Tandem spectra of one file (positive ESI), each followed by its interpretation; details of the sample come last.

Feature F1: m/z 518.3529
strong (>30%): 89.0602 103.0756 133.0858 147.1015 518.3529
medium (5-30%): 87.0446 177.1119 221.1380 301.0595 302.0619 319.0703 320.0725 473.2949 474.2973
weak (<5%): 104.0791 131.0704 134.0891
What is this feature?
Precursor loses C2H7N to 473.2949. By mass alone: 89.0602 C4H9O2+, 87.0446 C4H7O2+. Often a marker: 89.0602 (polyethylene glycol unit); isomers are possible. RT = 2.6 min

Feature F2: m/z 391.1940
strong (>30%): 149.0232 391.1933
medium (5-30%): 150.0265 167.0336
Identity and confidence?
Likely formula C16H32O9 ([M+Na]+, ion C16H32NaO9+). Class: Carboxylic acids and derivatives. This ion alone may not settle the call. Estimated probability 0.84. RT = 2.7 min.
Peak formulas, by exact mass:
m/z 391.1933 precursor
m/z 167.0336 C8H7O4+
m/z 149.0232 C8H5O3+

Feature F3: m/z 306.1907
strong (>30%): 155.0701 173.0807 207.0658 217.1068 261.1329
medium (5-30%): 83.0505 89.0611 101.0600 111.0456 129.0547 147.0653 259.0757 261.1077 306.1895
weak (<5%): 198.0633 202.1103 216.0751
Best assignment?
Precursor loses C2H7N to 261.1329. Ranked ion formulas (unconfirmed): C14H28NO6+ (score 0.62, explains 67%). Under C14H28NO6+: peaks explained: 261.1329 C12H21O6+, 217.1068 C10H17O5+, 173.0807 C8H13O4+, 147.0653 C6H11O4+, 129.0547 C6H9O3+, 101.0600 C5H9O2+, 89.0611 C4H9O2+, 83.0505 C5H7O+. RT = 2.7 min

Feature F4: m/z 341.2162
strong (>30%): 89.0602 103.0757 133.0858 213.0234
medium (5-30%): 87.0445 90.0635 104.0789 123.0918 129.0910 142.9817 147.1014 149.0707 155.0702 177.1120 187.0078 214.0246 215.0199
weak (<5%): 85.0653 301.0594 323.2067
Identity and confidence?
Likely formula C15H32O8 ([M+H]+, ion C15H33O8+). Class: Organooxygen compounds. Estimated probability 0.82. RT = 2.7 min.
Peak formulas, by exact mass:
m/z 323.2067 C15H31O7+ loss of H2O
m/z 177.1120 C8H17O4+
m/z 147.1014 C7H15O3+
m/z 142.9817 CH3O8+
m/z 129.0910 C7H13O2+
m/z 103.0757 C5H11O2+
m/z 89.0602 C4H9O2+
m/z 87.0445 C4H7O2+
m/z 85.0653 C5H9O+
Possible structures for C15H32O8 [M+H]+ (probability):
CC(O)COCCOCCOCCOCCOCCOCCO 0.08
OCCCOCCOCCOCCOCCOCCOCCO 0.05
COCCOCCOCCOCCOCCOCCOCCO 0.04
not listed 0.83

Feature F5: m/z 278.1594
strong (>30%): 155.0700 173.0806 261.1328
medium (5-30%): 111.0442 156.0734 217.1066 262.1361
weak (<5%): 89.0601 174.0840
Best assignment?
Tentatively 1,4,7,10-tetraoxacyclohexadecane-11,16-dione, O=C1CCCCC(=O)OCCOCCOCCO1 (C12H20O6, [M+NH4]+). Estimated probability 0.61. RT = 2.7 min.
Peak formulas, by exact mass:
m/z 261.1328 C12H21O6+ loss of NH3
m/z 217.1066 C10H17O5+ loss of C2H7NO
m/z 173.0806 C8H13O4+
m/z 111.0442 C6H7O2+
m/z 89.0601 C4H9O2+
Possible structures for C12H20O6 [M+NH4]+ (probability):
1,4,7,10-tetraoxacyclohexadecane-11,16-dione, O=C1CCCCC(=O)OCCOCCOCCO1 0.61
not listed 0.39

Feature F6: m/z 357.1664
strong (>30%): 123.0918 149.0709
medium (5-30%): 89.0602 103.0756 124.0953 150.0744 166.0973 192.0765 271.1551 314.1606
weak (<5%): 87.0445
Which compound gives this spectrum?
Ion formula probably C17H21N6O3+. Estimated probability 0.53. RT = 2.7 min.
Peak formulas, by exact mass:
m/z 314.1606 C16H20N5O2+ loss of HNCO
m/z 271.1551 C15H19N4O+ loss of C2H2N2O2
m/z 192.0765 C9H10N3O2+
m/z 166.0973 C8H12N3O+
m/z 149.0709 C8H9N2O+
m/z 123.0918 C7H11N2+
m/z 103.0756 C5H11O2+
m/z 87.0445 C4H7O2+

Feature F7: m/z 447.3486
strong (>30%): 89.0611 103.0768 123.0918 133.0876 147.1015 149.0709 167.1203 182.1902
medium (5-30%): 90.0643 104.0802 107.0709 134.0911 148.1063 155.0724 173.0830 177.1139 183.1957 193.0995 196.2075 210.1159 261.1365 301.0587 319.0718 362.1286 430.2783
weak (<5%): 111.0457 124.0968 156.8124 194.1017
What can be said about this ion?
By mass alone: 123.0918 C7H11N2+, 107.0709 C4H11O3+, 103.0768 C5H11O2+, 89.0611 C4H9O2+. Often a marker: 89.0611 (polyethylene glycol unit); isomers are possible. RT = 2.7 min

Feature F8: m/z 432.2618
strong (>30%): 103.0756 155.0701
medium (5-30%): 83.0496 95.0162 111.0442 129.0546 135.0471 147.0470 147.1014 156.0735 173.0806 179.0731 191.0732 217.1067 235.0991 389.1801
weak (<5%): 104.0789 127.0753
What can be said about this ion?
Unknown. RT = 2.7 min

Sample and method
Sample origin: Homo sapiens
Mass spectrometer: Q Exactive
Study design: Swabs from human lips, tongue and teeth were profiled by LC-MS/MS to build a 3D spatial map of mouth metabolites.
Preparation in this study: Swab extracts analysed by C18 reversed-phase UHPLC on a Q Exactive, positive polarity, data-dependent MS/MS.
Method: C18 RP-UHPLC, Q Exactive, positive mode
Material: mouth swab
Title: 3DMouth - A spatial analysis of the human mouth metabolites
Keywords: Human, Swab, Mouth, Teeth
